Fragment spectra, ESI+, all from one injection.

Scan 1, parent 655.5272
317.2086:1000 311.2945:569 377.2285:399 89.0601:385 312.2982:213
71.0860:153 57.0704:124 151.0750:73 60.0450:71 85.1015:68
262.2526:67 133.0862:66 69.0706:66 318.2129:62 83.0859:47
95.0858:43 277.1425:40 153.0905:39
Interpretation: Low-mass fragments fit 89.0601 C4H9O2+, 85.1015 C6H13+, 71.0860 C5H11+, 69.0706 C5H9+, 60.0450 C2H6NO+, 57.0704 C4H9+. Eluted at 652 s.

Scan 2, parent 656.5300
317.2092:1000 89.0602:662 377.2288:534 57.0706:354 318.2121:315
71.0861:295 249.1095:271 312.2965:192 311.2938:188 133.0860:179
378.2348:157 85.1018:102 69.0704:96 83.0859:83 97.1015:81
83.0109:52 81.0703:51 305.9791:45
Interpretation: Low-mass fragments fit 97.1015 C7H13+, 89.0602 C4H9O2+, 85.1018 C6H13+, 83.0859 C6H11+, 81.0703 C6H9+, 71.0861 C5H11+, 69.0704 C5H9+, 57.0706 C4H9+. Eluted at 653 s.

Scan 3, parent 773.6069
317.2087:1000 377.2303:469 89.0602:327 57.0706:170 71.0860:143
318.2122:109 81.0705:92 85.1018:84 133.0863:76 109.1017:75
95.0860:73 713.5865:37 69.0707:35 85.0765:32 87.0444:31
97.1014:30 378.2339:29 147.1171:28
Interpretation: Low-mass fragments fit 109.1017 C8H13+, 95.0860 C7H11+, 89.0602 C4H9O2+, 85.1018 C6H13+, 81.0705 C6H9+, 71.0860 C5H11+, 57.0706 C4H9+. Eluted at 637 s.

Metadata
Species: Euphorbiaceae
MS platform: Q-Exactive Plus
Preparation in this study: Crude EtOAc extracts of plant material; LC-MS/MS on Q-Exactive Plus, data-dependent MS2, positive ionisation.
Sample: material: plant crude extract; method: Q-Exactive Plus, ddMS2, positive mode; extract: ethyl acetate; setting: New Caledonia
Project: New Caledonian Euphorbiaceae part2
